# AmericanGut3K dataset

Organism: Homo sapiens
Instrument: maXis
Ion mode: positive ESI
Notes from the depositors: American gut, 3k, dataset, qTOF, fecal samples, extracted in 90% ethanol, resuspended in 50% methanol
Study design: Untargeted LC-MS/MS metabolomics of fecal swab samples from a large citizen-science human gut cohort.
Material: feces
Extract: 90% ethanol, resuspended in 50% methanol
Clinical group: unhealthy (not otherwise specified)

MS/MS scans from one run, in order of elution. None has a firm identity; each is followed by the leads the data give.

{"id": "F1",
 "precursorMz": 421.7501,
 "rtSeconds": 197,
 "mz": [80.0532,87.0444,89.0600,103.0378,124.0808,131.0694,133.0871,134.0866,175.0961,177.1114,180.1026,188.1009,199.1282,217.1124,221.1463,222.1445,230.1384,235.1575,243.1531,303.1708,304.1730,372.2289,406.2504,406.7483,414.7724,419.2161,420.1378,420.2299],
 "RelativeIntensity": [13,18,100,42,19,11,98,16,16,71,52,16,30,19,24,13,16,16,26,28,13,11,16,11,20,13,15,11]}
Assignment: By mass alone: 89.0600 C4H9O2+, 87.0444 C4H7O2+. Commonly read as 89.0600 (polyethylene glycol unit), though other structures fit.

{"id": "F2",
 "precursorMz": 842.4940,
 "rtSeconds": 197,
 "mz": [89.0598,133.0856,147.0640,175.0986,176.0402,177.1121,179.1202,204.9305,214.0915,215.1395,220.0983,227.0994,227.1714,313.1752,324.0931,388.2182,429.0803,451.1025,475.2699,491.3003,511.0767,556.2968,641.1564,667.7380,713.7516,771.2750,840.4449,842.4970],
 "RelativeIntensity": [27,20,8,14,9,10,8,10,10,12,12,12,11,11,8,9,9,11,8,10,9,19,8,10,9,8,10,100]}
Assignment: Best ion formula, uncertain: C36H76NO20+. Another ion of the same compound would help confirm this.

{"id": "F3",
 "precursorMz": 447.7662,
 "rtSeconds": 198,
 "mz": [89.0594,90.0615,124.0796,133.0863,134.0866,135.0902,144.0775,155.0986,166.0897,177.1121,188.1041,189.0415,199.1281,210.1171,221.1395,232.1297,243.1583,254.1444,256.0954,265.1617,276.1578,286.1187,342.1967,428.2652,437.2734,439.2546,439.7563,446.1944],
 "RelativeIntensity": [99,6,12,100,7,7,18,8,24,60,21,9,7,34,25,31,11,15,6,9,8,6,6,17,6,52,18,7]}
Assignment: By mass alone: 133.0863 C6H13O3+, 89.0594 C4H9O2+. Commonly read as 133.0863 (polyethylene glycol unit), 89.0594 (polyethylene glycol unit), though other structures fit.

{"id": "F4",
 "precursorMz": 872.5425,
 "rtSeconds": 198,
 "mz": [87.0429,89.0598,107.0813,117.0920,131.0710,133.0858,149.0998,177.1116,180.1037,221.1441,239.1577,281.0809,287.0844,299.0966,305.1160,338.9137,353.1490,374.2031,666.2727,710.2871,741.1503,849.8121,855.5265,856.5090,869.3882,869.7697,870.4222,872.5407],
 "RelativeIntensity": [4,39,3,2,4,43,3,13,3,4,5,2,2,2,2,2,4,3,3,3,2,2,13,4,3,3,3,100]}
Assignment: Likely OCCOCCOCCOCCOCCOCCOCCOCCOCCOCCOCCOCCOCCOCCOCCOCCOCCOCCOCCO (C38H78O20, [M+NH4]+). Class: Organooxygen compounds. Estimated probability 0.73.
Fragment ions: 89.0598 C4H9O2+ from *CCOCCO; 131.0710 C6H11O3+; 133.0858 C6H13O3+ from *CCOCCOCCO; 177.1116 C8H17O4+ from *CCOCCOCCOCCO; 281.0809 C17H13O4+; 299.0966 C10H19O10+; 305.1160 C20H17O3+; 856.5090 C37H78NO20+ (CH4 lost); 872.5407 C38H82NO20+ (precursor)
Possible structures for C38H78O20 [M+NH4]+ (probability): OCCOCCOCCOCCOCCOCCOCCOCCOCCOCCOCCOCCOCCOCCOCCOCCOCCOCCOCCO, p=0.73; other, p=0.27

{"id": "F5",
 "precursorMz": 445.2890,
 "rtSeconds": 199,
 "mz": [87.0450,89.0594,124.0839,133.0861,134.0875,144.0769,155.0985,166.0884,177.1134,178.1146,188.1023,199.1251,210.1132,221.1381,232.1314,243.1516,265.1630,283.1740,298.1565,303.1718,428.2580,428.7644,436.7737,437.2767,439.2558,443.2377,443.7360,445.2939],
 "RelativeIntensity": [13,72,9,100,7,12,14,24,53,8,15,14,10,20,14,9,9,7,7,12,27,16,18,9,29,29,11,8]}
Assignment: By mass alone: 144.0769 C5H10N3O2+, 133.0861 C6H13O3+, 89.0594 C4H9O2+. Commonly read as 133.0861 (polyethylene glycol unit), 89.0594 (polyethylene glycol unit), though other structures fit.

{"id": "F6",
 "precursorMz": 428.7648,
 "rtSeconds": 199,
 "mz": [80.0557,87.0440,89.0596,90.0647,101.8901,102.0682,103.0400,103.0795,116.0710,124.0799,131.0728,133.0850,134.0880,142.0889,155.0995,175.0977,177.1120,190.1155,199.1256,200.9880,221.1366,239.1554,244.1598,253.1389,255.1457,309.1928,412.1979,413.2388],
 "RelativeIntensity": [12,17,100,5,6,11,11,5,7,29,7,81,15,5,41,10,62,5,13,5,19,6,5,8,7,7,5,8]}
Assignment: By mass alone: 116.0710 C5H10NO2+, 89.0596 C4H9O2+, 87.0440 C4H7O2+. Commonly read as 89.0596 (polyethylene glycol unit), though other structures fit.

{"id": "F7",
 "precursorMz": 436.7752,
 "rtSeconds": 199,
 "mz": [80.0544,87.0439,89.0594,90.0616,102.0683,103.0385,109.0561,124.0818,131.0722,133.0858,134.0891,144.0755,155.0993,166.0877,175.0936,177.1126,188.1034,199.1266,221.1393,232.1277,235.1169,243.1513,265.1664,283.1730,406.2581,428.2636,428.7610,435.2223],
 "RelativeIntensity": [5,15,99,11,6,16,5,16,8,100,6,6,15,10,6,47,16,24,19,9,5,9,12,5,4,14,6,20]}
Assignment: By mass alone: 133.0858 C6H13O3+, 103.0385 C4H7O3+, 89.0594 C4H9O2+, 87.0439 C4H7O2+. Commonly read as 133.0858 (polyethylene glycol unit), 89.0594 (polyethylene glycol unit), though other structures fit.

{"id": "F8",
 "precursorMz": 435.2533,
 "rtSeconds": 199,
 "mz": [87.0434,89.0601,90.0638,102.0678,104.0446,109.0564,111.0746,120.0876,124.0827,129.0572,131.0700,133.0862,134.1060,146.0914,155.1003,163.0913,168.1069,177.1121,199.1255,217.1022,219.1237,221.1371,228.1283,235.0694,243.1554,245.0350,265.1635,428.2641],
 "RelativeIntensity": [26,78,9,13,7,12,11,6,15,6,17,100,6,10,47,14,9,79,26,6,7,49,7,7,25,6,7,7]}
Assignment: By mass alone: 133.0862 C6H13O3+, 131.0700 C6H11O3+, 89.0601 C4H9O2+, 87.0434 C4H7O2+. Commonly read as 133.0862 (polyethylene glycol unit), 89.0601 (polyethylene glycol unit), though other structures fit.

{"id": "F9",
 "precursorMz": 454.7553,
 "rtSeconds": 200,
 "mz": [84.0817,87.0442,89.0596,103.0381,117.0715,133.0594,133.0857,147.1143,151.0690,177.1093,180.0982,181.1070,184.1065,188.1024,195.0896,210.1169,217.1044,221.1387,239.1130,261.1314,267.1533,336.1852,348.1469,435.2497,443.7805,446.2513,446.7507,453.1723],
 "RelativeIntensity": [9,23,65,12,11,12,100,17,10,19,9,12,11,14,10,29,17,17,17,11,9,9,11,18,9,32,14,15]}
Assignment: By mass alone: 133.0857 C6H13O3+, 89.0596 C4H9O2+, 87.0442 C4H7O2+. Commonly read as 133.0857 (polyethylene glycol unit), 89.0596 (polyethylene glycol unit), though other structures fit.

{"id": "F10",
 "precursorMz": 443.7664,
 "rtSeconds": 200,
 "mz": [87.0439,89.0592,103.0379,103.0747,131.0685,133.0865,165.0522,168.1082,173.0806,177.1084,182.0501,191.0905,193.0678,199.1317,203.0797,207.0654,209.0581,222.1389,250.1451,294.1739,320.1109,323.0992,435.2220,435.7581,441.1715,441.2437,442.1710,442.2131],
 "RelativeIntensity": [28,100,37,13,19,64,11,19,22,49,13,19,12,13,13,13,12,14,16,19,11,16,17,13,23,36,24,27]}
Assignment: By mass alone: 89.0592 C4H9O2+, 87.0439 C4H7O2+. Commonly read as 89.0592 (polyethylene glycol unit), though other structures fit.

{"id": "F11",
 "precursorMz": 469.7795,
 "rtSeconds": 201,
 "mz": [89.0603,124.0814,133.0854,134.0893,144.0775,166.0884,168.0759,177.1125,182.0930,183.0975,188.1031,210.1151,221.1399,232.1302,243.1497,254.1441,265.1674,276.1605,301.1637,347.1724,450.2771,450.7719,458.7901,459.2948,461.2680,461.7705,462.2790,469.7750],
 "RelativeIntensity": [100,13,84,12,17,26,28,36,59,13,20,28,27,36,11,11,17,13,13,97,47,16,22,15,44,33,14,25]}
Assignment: By mass alone: 168.0759 C7H10N3O2+.

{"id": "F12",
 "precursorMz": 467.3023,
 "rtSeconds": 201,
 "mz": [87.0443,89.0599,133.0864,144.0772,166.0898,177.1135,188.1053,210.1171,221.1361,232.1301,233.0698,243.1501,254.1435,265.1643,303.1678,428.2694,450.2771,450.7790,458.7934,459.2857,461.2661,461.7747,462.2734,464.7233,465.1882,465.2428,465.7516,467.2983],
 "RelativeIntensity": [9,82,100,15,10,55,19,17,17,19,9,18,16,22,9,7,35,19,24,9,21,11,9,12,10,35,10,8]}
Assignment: Best ion formula, uncertain: C26H43O7+. A better scan would help confirm this.

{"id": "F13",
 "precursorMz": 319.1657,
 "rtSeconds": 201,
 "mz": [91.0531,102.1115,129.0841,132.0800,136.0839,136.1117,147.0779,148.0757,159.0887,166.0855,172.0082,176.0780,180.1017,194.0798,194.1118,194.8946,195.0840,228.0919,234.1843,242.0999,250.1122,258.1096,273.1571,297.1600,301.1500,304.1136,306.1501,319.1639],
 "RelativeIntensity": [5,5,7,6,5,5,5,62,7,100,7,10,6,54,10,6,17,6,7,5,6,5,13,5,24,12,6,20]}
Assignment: Best ion formula, uncertain: C17H23N2O4+. Estimated probability 0.64.
Fragment ions: 132.0800 C9H10N+ (C8H13NO4 lost); 136.1117 C9H14N+ (C8H9NO4 lost); 148.0757 C9H10NO+ (C8H13NO3 lost); 166.0855 C9H12NO2+ (C8H11NO2 lost); 180.1017 C10H14NO2+ (C7H9NO2 lost); 319.1639 C17H23N2O4+ (precursor)

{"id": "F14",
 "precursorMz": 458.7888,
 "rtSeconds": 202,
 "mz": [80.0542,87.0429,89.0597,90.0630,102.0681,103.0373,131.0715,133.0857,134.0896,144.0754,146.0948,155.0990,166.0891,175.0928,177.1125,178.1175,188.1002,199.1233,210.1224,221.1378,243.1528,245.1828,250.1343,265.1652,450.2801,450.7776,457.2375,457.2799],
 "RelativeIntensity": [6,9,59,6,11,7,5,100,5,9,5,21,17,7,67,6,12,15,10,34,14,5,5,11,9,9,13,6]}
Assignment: By mass alone: 133.0857 C6H13O3+, 89.0597 C4H9O2+. Commonly read as 133.0857 (polyethylene glycol unit), 89.0597 (polyethylene glycol unit), though other structures fit.

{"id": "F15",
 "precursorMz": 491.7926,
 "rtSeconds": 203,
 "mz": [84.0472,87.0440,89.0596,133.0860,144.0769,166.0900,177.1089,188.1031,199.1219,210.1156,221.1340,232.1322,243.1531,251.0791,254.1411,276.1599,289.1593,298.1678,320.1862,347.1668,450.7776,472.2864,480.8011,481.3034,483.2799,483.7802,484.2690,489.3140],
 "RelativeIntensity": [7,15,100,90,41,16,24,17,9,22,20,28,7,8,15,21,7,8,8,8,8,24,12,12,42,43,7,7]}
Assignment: By mass alone: 144.0769 C5H10N3O2+, 133.0860 C6H13O3+, 89.0596 C4H9O2+, 87.0440 C4H7O2+. Commonly read as 133.0860 (polyethylene glycol unit), 89.0596 (polyethylene glycol unit), though other structures fit.
